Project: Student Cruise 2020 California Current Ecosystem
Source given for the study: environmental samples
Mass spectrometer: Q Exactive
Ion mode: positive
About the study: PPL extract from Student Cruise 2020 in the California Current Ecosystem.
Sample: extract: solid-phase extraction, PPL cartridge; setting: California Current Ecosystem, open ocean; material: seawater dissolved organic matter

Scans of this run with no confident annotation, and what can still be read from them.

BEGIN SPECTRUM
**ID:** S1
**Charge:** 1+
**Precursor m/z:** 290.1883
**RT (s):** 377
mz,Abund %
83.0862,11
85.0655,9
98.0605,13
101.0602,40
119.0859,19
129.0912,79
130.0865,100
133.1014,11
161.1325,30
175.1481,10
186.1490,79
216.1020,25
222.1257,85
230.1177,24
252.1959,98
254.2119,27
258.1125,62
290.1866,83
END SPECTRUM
Losses from the precursor: HCl to 254.2119, C5H8 to 222.1257. Small ions: 161.1325 C12H17+, 130.0865 C6H12NO2+, 129.0912 C7H13O2+, 119.0859 C9H11+, 101.0602 C5H9O2+, 98.0605 C5H8NO+, 85.0655 C5H9O+, 83.0862 C6H11+. No confident formula. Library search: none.

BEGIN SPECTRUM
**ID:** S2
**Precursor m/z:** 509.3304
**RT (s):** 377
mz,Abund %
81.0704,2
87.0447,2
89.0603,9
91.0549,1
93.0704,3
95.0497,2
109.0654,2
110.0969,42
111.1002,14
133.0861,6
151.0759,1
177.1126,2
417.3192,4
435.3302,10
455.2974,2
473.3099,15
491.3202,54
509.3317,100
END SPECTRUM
Ion formula C28H46NO7+; adduct and structure open. What was isolated is the M+1 isotope of that ion.

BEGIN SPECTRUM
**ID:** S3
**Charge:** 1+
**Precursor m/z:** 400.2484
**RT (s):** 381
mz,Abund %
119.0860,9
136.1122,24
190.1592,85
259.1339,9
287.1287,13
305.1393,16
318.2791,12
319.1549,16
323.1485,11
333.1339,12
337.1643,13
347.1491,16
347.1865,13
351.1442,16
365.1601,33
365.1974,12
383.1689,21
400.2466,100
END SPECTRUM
Small ions: 136.1122 C9H14N+, 119.0860 C9H11+. No confident formula. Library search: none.

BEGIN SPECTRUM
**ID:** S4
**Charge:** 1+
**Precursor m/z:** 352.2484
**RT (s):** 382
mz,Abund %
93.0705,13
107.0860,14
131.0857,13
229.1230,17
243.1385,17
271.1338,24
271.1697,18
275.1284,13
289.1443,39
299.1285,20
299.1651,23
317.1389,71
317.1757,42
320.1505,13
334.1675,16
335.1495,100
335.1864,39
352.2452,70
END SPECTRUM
Small ions: 131.0857 C10H11+, 107.0860 C8H11+, 93.0705 C7H9+. No confident formula. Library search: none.

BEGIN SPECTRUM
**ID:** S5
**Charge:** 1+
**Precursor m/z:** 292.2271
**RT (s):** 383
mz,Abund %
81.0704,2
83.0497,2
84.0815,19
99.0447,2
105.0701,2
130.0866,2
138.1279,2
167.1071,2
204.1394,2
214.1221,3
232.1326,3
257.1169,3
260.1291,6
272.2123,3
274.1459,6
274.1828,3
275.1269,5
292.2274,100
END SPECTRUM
Ion formula C18H30NO2+; adduct and structure open.

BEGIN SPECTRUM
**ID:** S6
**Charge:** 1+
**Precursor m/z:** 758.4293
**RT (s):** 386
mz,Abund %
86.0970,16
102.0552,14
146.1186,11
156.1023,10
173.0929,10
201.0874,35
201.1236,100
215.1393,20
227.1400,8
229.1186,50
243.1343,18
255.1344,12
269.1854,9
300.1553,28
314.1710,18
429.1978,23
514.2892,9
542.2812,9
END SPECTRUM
Small ions: 173.0929 C7H13N2O3+, 156.1023 C8H14NO2+, 102.0552 C4H8NO2+, 86.0970 C5H12N+. Often a marker: 86.0970 (leucine or isoleucine immonium); isomers are possible. No confident formula. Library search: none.

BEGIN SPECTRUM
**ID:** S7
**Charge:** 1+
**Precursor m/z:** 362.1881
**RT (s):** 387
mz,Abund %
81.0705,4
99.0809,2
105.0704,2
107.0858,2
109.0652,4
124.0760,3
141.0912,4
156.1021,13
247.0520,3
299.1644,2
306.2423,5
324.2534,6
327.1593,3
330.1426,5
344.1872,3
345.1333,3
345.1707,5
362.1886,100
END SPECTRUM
Small ions: 156.1021 C8H14NO2+, 141.0912 C8H13O2+, 124.0760 C7H10NO+, 109.0652 C7H9O+, 107.0858 C8H11+, 105.0704 C8H9+, 99.0809 C6H11O+, 81.0705 C6H9+. No confident formula. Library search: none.

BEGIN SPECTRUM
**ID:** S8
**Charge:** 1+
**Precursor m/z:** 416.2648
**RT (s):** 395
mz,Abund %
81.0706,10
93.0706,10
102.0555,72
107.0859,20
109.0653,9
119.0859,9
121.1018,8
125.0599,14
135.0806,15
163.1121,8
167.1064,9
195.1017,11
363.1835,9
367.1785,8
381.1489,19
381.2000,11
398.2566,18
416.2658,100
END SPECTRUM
Ion C21H38NO7+, likely [M+H]+ of C21H37NO7; structure open. (p = 0.83).
Annotated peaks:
m/z 81.0706 C6H9+
m/z 93.0706 C7H9+
m/z 102.0555 C4H8NO2+
m/z 107.0859 C8H11+
m/z 109.0653 C7H9O+
m/z 119.0859 C9H11+
m/z 121.1018 C9H13+
m/z 125.0599 C7H9O2+
m/z 135.0806 C9H11O+
m/z 163.1121 C11H15O+
m/z 167.1064 C10H15O2+
m/z 195.1017 C11H15O3+
m/z 416.2658 C21H38NO7+ (precursor)

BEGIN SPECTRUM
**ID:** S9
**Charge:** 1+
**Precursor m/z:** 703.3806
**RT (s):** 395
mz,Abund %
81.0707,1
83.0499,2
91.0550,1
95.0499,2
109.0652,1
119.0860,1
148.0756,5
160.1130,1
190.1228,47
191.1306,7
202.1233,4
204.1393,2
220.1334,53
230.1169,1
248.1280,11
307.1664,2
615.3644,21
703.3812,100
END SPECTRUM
Candidate ion formulas, none certain: C37H55N2O11+ (83% of fragment height). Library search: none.

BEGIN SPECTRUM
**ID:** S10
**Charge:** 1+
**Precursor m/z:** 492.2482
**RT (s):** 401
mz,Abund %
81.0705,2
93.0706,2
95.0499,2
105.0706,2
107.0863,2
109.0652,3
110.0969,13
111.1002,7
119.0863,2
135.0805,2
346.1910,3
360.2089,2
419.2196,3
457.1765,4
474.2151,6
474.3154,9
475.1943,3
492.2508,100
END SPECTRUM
Losses from the precursor: C6H10O4 to 346.1910. Small ions: 135.0805 C9H11O+, 119.0863 C9H11+, 110.0969 C7H12N+, 109.0652 C7H9O+, 107.0863 C8H11+, 105.0706 C8H9+, 93.0706 C7H9+, 81.0705 C6H9+. No confident formula. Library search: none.

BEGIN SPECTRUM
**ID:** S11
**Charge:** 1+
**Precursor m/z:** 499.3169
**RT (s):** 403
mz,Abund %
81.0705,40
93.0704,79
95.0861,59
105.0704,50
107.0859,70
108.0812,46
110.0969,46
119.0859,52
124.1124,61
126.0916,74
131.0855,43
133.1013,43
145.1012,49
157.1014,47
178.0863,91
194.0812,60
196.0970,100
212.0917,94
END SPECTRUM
Candidate ion formulas, none certain: C29H43N2O5+ (100% of fragment height). Under C29H43N2O5+: fragment formulas: 212.0917 C10H14NO4+, 196.0970 C10H14NO3+, 194.0812 C10H12NO3+, 178.0863 C10H12NO2+, 157.1014 C12H13+, 145.1012 C11H13+, 131.0855 C10H11+, 126.0916 C7H12NO+, 124.1124 C8H14N+, 119.0859 C9H11+, 110.0969 C7H12N+, 108.0812 C7H10N+, 107.0859 C8H11+, 105.0704 C8H9+, 95.0861 C7H11+, 93.0704 C7H9+, 81.0705 C6H9+. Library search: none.

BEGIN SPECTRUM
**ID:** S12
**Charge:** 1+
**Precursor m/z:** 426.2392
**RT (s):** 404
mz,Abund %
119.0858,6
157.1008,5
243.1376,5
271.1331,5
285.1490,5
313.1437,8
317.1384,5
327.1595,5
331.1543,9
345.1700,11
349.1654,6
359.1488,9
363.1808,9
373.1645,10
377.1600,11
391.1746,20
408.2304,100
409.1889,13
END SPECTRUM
Losses from the precursor: H2O to 408.2304. Candidate ion formulas, none certain: C24H32N3O4+ (59% of fragment height). If right, neutral C24H31N3O4, [M+H]+. Under C24H32N3O4+: main product ions: 408.2304 C24H30N3O3+, 327.1595 C20H23O4+, 313.1437 C19H21O4+, 285.1490 C18H21O3+, 271.1331 C17H19O3+, 157.1008 C12H13+, 119.0858 C9H11+. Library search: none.

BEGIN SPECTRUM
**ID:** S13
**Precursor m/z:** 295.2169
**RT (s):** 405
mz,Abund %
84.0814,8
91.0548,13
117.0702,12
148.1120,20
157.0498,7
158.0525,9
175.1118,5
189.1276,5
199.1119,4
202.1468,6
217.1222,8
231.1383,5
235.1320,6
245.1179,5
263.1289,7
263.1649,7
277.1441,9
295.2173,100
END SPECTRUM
Ion formula C20H27N2+; adduct and structure open.

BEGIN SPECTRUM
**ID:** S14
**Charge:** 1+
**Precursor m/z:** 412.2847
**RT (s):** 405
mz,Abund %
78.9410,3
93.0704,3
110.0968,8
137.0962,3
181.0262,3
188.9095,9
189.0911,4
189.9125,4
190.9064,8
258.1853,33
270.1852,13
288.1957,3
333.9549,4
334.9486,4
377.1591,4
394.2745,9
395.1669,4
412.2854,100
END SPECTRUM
Ion formula probably C26H38NO3+. (p = 0.75).
Annotated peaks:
m/z 93.0704 C7H9+
m/z 110.0968 C7H12N+
m/z 137.0962 C9H13O+
m/z 189.0911 C12H13O2+
m/z 258.1853 C17H24NO+
m/z 270.1852 C18H24NO+
m/z 288.1957 C18H26NO2+
m/z 394.2745 C26H36NO2+
m/z 412.2854 C26H38NO3+ (precursor)

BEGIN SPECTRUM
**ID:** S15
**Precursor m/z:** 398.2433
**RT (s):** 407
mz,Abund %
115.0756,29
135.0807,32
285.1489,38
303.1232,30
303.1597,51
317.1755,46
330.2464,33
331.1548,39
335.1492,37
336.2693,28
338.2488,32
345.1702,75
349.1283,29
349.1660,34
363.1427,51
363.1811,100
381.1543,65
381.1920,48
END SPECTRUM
Reads as calcium adduct ion (CaC17H39N2O4Na+). (p = 0.52)
